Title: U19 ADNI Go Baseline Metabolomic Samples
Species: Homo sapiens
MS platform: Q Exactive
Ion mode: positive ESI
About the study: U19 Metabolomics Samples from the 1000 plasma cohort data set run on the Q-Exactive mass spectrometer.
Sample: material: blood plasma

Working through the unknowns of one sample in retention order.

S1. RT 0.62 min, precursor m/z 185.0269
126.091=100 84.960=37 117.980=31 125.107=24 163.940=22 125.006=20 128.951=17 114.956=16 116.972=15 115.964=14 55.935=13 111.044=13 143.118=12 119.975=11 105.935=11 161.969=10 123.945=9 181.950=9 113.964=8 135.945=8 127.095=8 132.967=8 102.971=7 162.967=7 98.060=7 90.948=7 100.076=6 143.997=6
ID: Likely inorganic or metal-containing ion. Confidence 0.65.

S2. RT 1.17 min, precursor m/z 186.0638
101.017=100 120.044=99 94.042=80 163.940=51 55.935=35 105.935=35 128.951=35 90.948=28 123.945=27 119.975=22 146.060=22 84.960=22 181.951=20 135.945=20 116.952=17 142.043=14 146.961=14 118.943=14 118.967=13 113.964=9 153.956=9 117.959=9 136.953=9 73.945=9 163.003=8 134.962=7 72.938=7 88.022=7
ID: Unassigned.

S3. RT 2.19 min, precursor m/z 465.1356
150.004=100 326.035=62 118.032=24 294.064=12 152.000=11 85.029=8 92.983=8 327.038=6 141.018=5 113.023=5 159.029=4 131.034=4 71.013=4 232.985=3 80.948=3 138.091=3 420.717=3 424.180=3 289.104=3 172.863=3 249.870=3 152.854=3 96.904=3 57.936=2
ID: Candidate ion formulas, none certain: C18H29N2O8S2+ (score 0.21, explains 75%). Low-mass fragments fit 141.018 C6H5O4+, 113.023 C5H5O3+, 85.029 C4H5O2+.

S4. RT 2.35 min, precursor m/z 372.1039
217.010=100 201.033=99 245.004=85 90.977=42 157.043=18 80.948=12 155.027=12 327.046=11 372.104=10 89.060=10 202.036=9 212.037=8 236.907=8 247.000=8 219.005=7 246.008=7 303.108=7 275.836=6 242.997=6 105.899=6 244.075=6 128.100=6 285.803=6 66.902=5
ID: Candidate ion formulas, none certain: C15H22N3O4S2+ (score 0.30, explains 59%). Neutral losses: C2H7N to 327.046.

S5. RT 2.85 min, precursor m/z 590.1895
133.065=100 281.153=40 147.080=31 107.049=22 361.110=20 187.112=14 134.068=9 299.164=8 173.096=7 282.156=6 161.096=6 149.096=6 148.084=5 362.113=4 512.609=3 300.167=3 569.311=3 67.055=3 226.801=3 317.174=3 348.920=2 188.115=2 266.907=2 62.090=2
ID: Low-mass fragments fit 149.096 C10H13O+, 107.049 C7H7O+.

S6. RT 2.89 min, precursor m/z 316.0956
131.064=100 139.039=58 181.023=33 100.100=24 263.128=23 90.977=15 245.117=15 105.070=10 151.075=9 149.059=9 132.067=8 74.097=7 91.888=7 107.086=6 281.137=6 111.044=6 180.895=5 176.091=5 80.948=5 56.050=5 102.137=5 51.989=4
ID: Low-mass fragments fit 139.039 C7H7O3+, 111.044 C6H7O2+, 107.086 C8H11+, 105.070 C8H9+.

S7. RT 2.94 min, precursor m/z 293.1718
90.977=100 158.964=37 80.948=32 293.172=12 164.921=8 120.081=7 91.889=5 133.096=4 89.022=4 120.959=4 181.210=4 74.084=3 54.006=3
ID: Likely inorganic or metal-containing ion. Confidence 0.80.

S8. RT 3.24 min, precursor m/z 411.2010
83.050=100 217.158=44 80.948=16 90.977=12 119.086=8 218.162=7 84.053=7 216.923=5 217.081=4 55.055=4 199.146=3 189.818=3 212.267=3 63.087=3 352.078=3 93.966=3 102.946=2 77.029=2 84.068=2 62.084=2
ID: Best ion formula, uncertain: C21H31O8+. This spectrum alone may not be enough to confirm it. Confidence 0.69.
Annotated peaks: 217.158 = C15H21O+ | 119.086 = C9H11+ | 83.050 = C5H7O+

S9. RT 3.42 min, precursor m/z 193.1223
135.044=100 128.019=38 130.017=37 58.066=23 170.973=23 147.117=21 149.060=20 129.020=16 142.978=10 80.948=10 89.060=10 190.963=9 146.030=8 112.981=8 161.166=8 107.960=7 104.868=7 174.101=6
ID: Best ion formula, uncertain: C12H17O2+. Another ion of the same compound would help confirm this. Confidence 0.88.
Annotated peaks: 149.060 = C9H9O2+ | 147.117 = C11H15+ | 135.044 = C8H7O2+

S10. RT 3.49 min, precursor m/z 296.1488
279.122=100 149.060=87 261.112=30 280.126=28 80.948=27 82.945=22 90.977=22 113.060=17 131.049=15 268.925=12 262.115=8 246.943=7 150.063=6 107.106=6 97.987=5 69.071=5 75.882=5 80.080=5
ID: Candidate ion formulas, none certain: C15H22NO5+ (score 0.90, explains 46%). If right, neutral C15H18O5, [M+NH4]+. Assuming C15H22NO5+: main product ions: 279.122 C15H19O5+, 261.112 C15H17O4+, 149.060 C9H9O2+, 131.049 C9H7O+, 113.060 C6H9O2+, 69.071 C5H9+. Neutral losses: NH3 to 279.122, H2O + NH3 to 261.112.

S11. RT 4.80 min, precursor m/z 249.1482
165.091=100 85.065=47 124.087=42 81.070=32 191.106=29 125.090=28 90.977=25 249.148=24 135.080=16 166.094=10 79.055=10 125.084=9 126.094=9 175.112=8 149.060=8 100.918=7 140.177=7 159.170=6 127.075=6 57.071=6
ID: C15H21O3+; most likely C15H20O3 as [M+H]+. No structure assigned. Confidence 0.82.
Ranked candidates for C15H20O3 [M+H]+: Eugenyl isovalerate, C=CCc1ccc(OC(=O)CC(C)C)c(OC)c1 0.32 | not listed 0.68
Annotated peaks: 249.148 = precursor | 191.106 = C12H15O2+ | 175.112 = C12H15O+ | 165.091 = C10H13O2+ | 149.060 = C9H9O2+ | 135.080 = C9H11O+ | 127.075 = C7H11O2+ | 85.065 = C5H9O+ | 81.070 = C6H9+ | 79.055 = C6H7+ | 57.071 = C4H9+
